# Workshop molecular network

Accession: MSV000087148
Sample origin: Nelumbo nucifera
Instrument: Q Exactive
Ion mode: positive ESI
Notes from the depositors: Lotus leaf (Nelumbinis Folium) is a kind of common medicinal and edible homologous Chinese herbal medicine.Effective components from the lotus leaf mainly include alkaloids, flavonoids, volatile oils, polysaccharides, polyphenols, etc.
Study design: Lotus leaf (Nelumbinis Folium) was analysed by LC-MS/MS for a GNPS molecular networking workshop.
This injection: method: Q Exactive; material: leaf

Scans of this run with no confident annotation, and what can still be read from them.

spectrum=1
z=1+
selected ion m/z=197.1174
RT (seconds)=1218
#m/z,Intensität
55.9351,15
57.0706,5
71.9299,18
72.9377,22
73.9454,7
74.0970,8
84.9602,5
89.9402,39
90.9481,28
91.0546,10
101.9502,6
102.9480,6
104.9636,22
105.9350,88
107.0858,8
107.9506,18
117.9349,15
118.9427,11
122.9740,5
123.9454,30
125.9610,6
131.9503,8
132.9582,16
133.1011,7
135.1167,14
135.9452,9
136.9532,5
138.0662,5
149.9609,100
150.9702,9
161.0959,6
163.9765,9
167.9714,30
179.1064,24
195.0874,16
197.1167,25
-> Tentative composition C11H17O3+. Some main peaks are unassigned, so the spectrum may be mixed.

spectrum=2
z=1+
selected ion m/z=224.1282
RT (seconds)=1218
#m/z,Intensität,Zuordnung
57.0704,20,C4H9+
58.0656,21,
60.0813,14,
69.0702,17,C5H9+
71.0496,16,C4H7O+
72.0447,17,
79.0546,15,C6H7+
81.0706,23,C6H9+
83.0857,20,C6H11+
84.0814,34,
84.9601,54,
90.9479,13,
93.0704,35,C7H9+
95.0858,28,C7H11+
97.0650,12,C6H9O+
99.0444,48,C5H7O2+
102.0463,18,C8H6+•
105.0336,16,C7H5O+
107.0855,22,C8H11+
109.0647,21,C7H9O+
109.1010,22,C8H13+
113.9635,13,
121.0651,35,C8H9O+
121.1009,18,C9H13+
123.0801,12,C8H11O+
123.1166,20,C9H15+
130.1590,40,
149.0230,31,
164.9839,16,
165.0546,69,C9H9O3+ loss of C3H9N
167.1065,14,C10H15O2+ loss of C2H3NO
180.9637,33,
183.1375,16,
197.0957,15,
208.9550,34,
224.1273,100,C12H18NO3+ (precursor)
-> Tentative composition C12H18NO3+.

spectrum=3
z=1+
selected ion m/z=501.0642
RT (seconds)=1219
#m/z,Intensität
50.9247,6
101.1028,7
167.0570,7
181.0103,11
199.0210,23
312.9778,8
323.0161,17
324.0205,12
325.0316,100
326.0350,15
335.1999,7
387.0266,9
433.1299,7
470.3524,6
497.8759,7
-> Neutral losses: C6H8O6 to 325.0316. Low-mass fragments fit 167.0570 C6H7N4O2+.

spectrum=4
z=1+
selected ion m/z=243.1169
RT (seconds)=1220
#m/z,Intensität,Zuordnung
55.0549,1,
57.0705,5,
67.0547,2,
69.0703,3,
71.0860,2,
81.0703,3,
83.0858,2,
84.9602,10,
85.1015,1,
91.0546,5,C7H7+
95.0857,4,
97.1015,2,
99.0806,4,
102.0916,5,
103.0758,1,
109.1012,3,
123.1169,2,
159.0125,2,
165.0697,61,C13H9+ loss of C6H6
166.0731,8,
183.9113,2,
186.9389,1,
197.0128,1,
200.9183,4,
201.9211,2,
214.9336,3,
215.0849,3,C17H11+ loss of C2H4
216.9126,5,
218.9292,2,
224.9188,2,
228.0927,10,C18H12+•
228.9142,2,
229.0748,5,
229.0957,2,
234.9241,4,
243.1166,100,C19H15+ (precursor)
-> [M+H-H2O]+ of C19H16O; best candidate, uncertain: Triphenylmethanol, OC(c1ccccc1)(c1ccccc1)c1ccccc1.
Structure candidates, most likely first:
- Triphenylmethanol, OC(c1ccccc1)(c1ccccc1)c1ccccc1 as [M+H-H2O]+: 56%
- 9-phenyl-9H-fluorene, c1ccc(C2c3ccccc3-c3ccccc32)cc1 as [M+H]+: 3%
- something else: 41%

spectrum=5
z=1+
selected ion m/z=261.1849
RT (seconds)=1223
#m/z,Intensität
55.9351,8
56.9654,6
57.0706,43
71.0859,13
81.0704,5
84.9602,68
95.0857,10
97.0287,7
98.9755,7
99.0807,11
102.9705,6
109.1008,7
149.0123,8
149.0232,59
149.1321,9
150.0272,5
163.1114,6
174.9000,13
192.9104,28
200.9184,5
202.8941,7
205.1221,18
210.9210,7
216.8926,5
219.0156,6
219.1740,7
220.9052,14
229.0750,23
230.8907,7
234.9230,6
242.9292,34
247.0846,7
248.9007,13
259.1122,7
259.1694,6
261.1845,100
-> Tentative composition C17H25O2+. This spectrum alone may not be enough to confirm it.

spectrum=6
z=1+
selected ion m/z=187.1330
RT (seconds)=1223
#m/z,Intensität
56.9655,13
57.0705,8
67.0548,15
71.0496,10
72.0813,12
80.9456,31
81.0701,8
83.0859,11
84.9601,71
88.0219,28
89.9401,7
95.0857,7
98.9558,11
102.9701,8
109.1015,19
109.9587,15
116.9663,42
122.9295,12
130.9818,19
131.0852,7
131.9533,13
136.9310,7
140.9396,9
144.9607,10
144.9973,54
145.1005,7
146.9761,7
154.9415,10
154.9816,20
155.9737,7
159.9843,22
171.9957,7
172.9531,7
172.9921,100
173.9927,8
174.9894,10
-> Tentative composition C10H19O3+. This spectrum alone may not be enough to confirm it. Some main peaks are unassigned, so the spectrum may be mixed.

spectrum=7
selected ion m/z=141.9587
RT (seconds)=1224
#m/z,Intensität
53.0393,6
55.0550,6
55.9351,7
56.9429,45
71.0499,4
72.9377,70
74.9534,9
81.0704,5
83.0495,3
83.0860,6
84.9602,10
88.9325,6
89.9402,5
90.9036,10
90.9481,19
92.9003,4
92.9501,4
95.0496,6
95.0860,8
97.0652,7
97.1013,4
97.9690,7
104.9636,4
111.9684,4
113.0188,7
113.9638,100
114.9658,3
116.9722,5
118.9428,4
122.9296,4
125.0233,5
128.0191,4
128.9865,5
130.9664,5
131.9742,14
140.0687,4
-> Likely inorganic or metal-containing ion.

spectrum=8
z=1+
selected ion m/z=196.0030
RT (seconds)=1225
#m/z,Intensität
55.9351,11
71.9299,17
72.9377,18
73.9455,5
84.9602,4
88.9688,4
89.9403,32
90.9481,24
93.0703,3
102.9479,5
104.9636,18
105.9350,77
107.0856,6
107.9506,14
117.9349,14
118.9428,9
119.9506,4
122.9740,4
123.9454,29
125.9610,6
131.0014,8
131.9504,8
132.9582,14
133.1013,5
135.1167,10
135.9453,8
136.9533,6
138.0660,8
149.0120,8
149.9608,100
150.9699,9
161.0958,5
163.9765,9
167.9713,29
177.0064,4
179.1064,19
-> Likely inorganic or metal-containing ion.

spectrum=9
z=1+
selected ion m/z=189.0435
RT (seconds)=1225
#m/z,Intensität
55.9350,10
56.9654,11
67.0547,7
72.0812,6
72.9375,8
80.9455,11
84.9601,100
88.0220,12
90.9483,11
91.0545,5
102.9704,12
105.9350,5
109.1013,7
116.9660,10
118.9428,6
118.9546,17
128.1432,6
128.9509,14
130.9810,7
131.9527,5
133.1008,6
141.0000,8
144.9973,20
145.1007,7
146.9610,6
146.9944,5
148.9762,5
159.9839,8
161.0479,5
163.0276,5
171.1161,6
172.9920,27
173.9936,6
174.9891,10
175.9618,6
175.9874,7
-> Low-mass fragments fit 72.0812 C4H10N+, 67.0547 C5H7+.

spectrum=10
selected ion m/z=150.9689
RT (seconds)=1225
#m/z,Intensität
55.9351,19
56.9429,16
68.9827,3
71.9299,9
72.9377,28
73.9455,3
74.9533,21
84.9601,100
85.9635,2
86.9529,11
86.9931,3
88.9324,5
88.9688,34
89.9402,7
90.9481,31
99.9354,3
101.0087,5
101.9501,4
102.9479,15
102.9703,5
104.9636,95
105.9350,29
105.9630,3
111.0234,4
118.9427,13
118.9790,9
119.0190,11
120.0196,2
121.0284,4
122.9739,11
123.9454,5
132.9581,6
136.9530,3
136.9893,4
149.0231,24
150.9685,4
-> Likely inorganic or metal-containing ion.

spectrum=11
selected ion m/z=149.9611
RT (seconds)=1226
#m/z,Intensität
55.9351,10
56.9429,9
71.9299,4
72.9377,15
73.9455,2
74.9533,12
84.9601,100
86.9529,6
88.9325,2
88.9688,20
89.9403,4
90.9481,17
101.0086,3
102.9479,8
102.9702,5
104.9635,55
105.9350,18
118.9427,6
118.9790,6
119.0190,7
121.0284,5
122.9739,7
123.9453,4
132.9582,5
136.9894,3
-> Likely inorganic or metal-containing ion.

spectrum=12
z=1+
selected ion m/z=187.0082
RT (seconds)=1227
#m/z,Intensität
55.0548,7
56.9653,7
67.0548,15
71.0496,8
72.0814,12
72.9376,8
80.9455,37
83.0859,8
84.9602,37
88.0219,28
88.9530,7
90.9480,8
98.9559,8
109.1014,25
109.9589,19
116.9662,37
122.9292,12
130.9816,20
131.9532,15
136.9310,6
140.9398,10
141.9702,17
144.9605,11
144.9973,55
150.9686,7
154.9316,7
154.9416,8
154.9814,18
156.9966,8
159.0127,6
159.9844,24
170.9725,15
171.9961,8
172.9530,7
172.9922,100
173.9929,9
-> Likely inorganic or metal-containing ion.

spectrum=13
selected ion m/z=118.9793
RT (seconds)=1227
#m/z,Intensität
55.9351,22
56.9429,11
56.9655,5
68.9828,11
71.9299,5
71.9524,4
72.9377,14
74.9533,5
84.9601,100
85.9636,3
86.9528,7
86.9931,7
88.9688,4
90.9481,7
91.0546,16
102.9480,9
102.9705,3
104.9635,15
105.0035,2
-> Likely inorganic or metal-containing ion.

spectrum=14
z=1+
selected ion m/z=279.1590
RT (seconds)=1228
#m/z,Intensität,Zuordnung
57.0706,19,C4H9+
71.0860,3,
81.0702,2,
84.9601,13,
95.0856,2,
109.1011,2,
143.8815,4,
149.0232,100,C8H5O3+
150.0265,10,
174.9000,3,
192.9105,3,
208.8827,8,
220.9050,4,
226.8932,8,
230.8883,4,
232.9261,2,
235.1688,6,C15H23O2+ loss of CO2
236.1728,2,
236.8771,4,
237.9079,3,
238.9522,3,
248.9002,11,
254.8880,4,
266.9103,3,
277.1797,3,
-> C16H23O4+; most likely C16H22O4 as [M+H]+. No structure assigned. Likely class: Benzene and substituted derivatives.
Structure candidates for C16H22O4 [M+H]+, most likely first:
- Octyl hydrogen phthalate, CCCCCCCCOC(=O)c1ccccc1C(=O)O: 11%
- Diisobutyl phthalate, CC(C)COC(=O)c1ccccc1C(=O)OCC(C)C: 8%
- MEHP, CCCCC(CC)COC(=O)c1ccccc1C(=O)O: 7%
- Dibutyl phthalate, CCCCOC(=O)c1ccccc1C(=O)OCCCC: 5%
- something else: 69%

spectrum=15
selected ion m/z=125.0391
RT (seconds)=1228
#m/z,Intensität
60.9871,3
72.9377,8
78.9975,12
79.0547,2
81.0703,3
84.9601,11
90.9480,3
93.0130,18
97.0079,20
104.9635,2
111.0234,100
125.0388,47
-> Neutral losses: C2H4 to 97.0079, CH4O to 93.0130, C2H6O to 78.9975.
